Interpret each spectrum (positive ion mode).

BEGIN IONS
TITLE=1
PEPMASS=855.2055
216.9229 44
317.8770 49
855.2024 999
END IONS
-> Reads as siloxane background ion. A better scan would help confirm this. Confidence 0.93. Eluted at 10.9 min.

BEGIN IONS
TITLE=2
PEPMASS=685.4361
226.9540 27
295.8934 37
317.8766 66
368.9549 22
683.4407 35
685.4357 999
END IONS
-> The ion is C42H63NaO4P+. Another ion of the same compound would help confirm this. Eluted at 11.7 min.

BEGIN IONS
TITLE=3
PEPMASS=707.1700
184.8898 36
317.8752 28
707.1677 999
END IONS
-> Reads as siloxane background ion. A better scan would help confirm this. Confidence 0.93. Eluted at 10.0 min.

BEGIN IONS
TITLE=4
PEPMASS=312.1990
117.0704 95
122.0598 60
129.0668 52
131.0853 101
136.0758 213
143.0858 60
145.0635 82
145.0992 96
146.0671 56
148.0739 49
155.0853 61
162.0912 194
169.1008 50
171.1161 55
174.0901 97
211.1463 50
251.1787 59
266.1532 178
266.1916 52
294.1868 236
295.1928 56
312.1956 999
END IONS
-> Precursor loses H2O to 294.1868, CH2O2 to 266.1916. Low-mass fragments fit 136.0758 C8H10NO+, 122.0598 C7H8NO+. Tentative formulas, best first: C17H30NO2S+ (67% of fragment height). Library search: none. Eluted at 5.1 min.

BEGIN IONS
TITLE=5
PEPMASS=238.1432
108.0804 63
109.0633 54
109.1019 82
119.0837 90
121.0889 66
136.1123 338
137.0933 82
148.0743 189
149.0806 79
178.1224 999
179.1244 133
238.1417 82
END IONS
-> Ion C13H20NO3+, likely [M+H]+ of C13H19NO3; structure open. Confidence 0.85. Eluted at 5.4 min.
Peak formulas, by exact mass: 108.0804: C7H10N+ loss of C6H10O3; 136.1123: C9H14N+ loss of C4H6O3; 148.0743: C9H10NO+ loss of C4H10O2; 178.1224: C11H16NO+ loss of C2H4O2; 238.1417: C13H20NO3+ (precursor)

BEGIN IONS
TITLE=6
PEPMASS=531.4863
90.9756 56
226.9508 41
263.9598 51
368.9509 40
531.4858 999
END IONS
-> The ion is C32H64N2NaO2+. Another ion of the same compound would help confirm this. Eluted at 11.2 min.

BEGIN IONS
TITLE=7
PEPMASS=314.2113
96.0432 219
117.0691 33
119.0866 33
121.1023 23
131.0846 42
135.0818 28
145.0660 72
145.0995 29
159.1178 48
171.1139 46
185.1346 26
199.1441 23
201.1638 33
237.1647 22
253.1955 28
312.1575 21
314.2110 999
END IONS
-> Low-mass fragments fit 131.0846 C10H11+, 117.0691 C9H9+. No formula scored well. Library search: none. Eluted at 4.9 min.

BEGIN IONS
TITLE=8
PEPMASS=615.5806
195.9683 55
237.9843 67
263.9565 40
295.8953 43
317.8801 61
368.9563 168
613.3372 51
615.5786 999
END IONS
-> Reads as inorganic or metal-containing ion. A better scan would help confirm this. Confidence 0.78. Eluted at 11.9 min.

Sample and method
Source given for the study: food metagenome
Mass spectrometer: maXis
Method: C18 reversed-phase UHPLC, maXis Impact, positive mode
Extract: ethanol
Material: coffee
Study: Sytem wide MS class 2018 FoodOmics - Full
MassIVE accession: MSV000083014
